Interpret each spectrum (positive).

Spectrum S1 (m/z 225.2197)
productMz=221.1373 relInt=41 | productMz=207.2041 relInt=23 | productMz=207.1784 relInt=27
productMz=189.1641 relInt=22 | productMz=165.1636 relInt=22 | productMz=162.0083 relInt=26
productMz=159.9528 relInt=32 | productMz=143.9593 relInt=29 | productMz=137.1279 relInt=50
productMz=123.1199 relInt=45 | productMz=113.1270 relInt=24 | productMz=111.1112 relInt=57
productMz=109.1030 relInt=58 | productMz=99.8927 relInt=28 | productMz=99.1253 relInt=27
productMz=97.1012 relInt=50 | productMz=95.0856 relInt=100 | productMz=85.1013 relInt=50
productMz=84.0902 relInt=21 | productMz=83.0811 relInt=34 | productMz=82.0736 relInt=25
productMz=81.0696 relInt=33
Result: Ion formula probably C15H29O+. Much of the strong signal is not assigned to this ion. RT = 448 s

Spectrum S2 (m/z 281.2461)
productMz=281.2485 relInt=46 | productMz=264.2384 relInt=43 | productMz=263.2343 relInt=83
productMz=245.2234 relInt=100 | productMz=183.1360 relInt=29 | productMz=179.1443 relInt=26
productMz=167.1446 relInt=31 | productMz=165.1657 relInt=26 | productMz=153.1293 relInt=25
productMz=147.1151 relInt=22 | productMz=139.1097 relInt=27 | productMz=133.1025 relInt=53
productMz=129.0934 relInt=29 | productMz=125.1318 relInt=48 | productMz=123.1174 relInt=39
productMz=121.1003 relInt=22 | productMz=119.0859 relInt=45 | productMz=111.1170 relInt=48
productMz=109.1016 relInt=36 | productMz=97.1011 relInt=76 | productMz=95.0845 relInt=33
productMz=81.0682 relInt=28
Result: Composition C18H33O2+; not identified further. A better scan would help confirm this. RT = 448 s

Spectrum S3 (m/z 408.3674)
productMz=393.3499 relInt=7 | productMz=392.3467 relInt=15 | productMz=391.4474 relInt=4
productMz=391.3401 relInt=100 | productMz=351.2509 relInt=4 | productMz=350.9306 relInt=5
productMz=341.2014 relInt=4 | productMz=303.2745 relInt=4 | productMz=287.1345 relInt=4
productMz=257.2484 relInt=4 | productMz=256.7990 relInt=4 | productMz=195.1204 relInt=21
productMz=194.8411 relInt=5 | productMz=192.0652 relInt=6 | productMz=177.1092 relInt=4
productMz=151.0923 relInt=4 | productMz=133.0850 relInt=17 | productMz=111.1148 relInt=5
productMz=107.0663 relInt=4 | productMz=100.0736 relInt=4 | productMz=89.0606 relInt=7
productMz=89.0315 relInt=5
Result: Ion formula probably C22H50NO5+. A better scan would help confirm this. RT = 453 s.
Peak assignments: 391.3401 C22H47O5+ (NH3 lost)
Structure candidates for C22H46O5 [M+NH4]+, most likely first: 24% 2-[2-[2-(2-tetradecoxyethoxy)ethoxy]ethoxy]ethanol, CCCCCCCCCCCCCCOCCOCCOCCOCCO; 3% 1-[2-[2-[2-(2-heptoxyethoxy)ethoxy]ethoxy]ethoxy]heptane, CCCCCCCOCCOCCOCCOCCOCCCCCCC; 73% none of these

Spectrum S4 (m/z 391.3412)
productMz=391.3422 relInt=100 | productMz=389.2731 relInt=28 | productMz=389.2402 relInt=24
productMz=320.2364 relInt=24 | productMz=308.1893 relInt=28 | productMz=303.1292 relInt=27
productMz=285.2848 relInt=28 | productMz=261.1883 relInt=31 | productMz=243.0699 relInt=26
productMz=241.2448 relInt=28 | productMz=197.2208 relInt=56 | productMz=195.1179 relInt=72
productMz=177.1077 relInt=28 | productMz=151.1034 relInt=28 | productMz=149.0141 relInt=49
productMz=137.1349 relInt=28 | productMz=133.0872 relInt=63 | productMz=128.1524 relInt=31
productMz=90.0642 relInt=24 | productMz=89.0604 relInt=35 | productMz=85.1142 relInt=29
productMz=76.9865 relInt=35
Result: Ion formula probably C22H47O5+. Much of the strong signal is not assigned to this ion. RT = 453 s

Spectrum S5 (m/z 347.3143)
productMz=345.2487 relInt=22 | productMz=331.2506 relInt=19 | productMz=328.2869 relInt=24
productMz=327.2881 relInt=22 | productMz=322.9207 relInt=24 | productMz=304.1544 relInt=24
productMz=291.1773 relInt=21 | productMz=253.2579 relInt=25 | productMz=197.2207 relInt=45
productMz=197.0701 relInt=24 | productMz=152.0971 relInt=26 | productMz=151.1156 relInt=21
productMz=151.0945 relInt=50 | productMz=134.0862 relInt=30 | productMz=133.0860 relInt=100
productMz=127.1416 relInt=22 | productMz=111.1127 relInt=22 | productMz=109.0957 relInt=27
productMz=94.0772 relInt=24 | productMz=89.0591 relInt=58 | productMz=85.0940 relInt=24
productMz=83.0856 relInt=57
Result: Ion formula probably C20H43O4+. Much of the strong signal is not assigned to this ion. RT = 453 s

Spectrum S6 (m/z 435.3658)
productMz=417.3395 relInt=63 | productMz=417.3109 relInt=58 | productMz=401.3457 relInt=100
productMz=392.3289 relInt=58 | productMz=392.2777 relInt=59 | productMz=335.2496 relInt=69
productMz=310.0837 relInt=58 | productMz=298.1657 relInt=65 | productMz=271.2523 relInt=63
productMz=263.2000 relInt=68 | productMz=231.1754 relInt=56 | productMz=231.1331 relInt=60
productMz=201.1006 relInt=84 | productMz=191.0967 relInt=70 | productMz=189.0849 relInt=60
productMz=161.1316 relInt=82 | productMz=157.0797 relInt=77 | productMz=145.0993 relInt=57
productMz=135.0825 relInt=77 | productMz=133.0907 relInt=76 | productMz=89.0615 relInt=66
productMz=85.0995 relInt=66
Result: Composition C24H51O6+; not identified further. A better scan would help confirm this. Much of the strong signal is not assigned to this ion. RT = 453 s

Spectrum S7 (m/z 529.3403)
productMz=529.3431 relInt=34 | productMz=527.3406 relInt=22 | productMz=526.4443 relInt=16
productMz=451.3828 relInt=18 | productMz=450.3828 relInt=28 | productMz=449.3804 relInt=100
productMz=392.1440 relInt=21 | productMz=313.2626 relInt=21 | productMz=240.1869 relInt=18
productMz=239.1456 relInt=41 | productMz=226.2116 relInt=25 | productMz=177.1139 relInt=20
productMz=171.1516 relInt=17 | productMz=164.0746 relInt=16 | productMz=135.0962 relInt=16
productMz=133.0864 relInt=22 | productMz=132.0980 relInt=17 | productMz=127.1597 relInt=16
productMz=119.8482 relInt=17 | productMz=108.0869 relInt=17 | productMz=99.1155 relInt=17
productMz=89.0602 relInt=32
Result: Small ions: 133.0864 C6H13O3+, 99.1155 C7H15+, 89.0602 C4H9O2+. RT = 454 s

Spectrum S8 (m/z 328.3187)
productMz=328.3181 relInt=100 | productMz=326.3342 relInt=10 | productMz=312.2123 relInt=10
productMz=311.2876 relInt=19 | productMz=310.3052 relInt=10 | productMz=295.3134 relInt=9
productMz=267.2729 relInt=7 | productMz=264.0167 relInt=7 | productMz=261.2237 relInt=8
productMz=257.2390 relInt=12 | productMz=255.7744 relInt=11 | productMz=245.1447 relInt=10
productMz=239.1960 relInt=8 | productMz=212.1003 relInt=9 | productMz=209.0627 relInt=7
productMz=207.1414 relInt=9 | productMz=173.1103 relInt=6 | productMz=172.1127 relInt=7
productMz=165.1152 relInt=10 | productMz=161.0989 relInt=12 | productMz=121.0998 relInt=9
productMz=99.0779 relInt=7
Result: Ion formula probably C20H42NO2+. RT = 456 s

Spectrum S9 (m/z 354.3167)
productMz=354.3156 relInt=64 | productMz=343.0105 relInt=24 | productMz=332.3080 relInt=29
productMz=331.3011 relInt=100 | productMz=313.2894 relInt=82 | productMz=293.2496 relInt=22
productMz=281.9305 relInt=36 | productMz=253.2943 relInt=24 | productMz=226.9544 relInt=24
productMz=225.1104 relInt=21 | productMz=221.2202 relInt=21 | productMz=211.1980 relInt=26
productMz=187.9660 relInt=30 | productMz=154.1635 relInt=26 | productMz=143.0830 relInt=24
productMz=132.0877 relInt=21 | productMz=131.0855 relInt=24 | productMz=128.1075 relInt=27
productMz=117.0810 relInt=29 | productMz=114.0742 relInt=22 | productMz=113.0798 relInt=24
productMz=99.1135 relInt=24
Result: Small ions: 131.0855 C10H11+, 128.1075 C7H14NO+. RT = 456 s

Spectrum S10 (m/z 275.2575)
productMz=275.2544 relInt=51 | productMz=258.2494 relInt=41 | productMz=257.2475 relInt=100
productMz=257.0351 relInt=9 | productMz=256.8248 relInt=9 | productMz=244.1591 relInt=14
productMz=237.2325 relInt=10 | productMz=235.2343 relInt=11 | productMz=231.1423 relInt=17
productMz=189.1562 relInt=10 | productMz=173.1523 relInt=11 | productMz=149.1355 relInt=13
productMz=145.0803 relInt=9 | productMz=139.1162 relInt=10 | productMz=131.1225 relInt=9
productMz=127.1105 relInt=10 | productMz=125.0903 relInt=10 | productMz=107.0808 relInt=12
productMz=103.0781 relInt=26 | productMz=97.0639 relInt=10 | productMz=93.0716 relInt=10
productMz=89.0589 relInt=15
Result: Mass differences fit H2O to 257.2475. Small ions: 89.0589 C4H9O2+. RT = 467 s

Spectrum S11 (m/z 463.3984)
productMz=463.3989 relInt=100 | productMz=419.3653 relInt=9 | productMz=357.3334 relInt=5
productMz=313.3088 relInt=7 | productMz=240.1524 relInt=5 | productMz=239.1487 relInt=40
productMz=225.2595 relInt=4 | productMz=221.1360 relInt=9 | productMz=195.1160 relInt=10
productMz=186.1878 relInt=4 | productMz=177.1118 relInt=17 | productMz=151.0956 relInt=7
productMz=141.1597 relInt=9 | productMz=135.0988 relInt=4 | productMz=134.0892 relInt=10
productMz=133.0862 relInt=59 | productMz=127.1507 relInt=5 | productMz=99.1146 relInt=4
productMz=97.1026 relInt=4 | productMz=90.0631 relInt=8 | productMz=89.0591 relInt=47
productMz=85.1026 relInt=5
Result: [M+H]+ of C26H54O6; a weak lead is 2-[2-[2-[2-(2-hexadecoxyethoxy)ethoxy]ethoxy]ethoxy]ethanol, CCCCCCCCCCCCCCCCOCCOCCOCCOCCOCCO or something close to it. RT = 489 s.
Peak assignments: 151.0956 C6H15O4+; 239.1487 C10H23O6+; 313.3088 C20H41O2+; 357.3334 C22H45O3+; 463.3989 C26H55O6+ (precursor)
Structure candidates for C26H54O6 [M+H]+, most likely first: 42% 2-[2-[2-[2-(2-hexadecoxyethoxy)ethoxy]ethoxy]ethoxy]ethanol, CCCCCCCCCCCCCCCCOCCOCCOCCOCCOCCO; 58% none of these

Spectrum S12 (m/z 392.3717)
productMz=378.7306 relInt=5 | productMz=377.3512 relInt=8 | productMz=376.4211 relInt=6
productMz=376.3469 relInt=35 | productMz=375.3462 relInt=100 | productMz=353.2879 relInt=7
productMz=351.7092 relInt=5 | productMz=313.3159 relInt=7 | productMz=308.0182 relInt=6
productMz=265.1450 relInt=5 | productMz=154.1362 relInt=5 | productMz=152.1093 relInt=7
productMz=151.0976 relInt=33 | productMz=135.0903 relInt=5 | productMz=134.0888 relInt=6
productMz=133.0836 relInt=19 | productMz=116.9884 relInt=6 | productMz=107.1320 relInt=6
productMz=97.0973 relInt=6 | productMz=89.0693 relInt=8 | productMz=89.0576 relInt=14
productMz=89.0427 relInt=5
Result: Composition C22H50NO4+; not identified further. A better scan would help confirm this. RT = 491 s

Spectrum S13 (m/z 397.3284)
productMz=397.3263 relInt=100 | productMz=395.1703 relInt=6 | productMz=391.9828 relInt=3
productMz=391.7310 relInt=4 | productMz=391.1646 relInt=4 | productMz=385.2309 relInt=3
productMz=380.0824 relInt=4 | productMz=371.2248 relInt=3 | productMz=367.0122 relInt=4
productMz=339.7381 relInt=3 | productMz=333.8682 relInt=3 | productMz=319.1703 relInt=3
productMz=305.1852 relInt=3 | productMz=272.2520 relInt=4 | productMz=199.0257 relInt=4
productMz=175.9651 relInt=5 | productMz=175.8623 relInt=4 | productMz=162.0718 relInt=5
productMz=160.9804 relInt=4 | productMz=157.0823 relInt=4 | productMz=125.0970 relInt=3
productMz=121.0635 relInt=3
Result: Ion formula probably C22H46NaO4+. This ion alone may not settle the call. RT = 493 s

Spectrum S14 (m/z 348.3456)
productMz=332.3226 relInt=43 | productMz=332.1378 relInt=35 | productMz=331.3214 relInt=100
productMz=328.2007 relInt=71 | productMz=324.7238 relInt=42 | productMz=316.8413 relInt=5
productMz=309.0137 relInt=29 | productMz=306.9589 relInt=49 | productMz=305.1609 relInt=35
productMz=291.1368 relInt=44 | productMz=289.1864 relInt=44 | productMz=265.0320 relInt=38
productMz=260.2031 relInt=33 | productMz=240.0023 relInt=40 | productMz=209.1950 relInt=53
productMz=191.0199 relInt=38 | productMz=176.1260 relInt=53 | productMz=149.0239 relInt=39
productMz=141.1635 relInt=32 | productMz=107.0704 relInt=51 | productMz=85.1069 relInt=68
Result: Ion formula probably C20H46NO3+. A better scan would help confirm this. Much of the strong signal is not assigned to this ion. RT = 494 s

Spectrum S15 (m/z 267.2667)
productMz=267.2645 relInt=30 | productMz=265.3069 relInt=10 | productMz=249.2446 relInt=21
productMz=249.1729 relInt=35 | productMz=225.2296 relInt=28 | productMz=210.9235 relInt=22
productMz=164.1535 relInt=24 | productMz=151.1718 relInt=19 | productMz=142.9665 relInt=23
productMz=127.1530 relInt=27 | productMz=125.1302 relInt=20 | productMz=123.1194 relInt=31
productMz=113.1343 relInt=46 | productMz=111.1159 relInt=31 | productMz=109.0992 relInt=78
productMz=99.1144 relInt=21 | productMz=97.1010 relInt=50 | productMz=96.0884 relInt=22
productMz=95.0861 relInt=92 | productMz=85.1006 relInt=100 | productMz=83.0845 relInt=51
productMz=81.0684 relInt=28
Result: Composition C18H35O+; not identified further. A better scan would help confirm this. Much of the strong signal is not assigned to this ion. RT = 500 s

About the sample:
Organism or sample type: Homo sapiens
Mass spectrometer: maXis
Study design: Forensic study of skin chemistry from swabs of volunteers' hands (fingers and palm) and of their personal objects such as phones, keys and wallets. Samples come from many healthy volunteers, analysed by LC-MS/MS.
Method: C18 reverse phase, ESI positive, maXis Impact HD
Extract: ethanol-water (1:1)
Material: skin swab, thumb
Clinical group: healthy
Project: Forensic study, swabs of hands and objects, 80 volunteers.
Tags: Forensic, Objects, Human habitat, Hands, Skin, Swab
Accession: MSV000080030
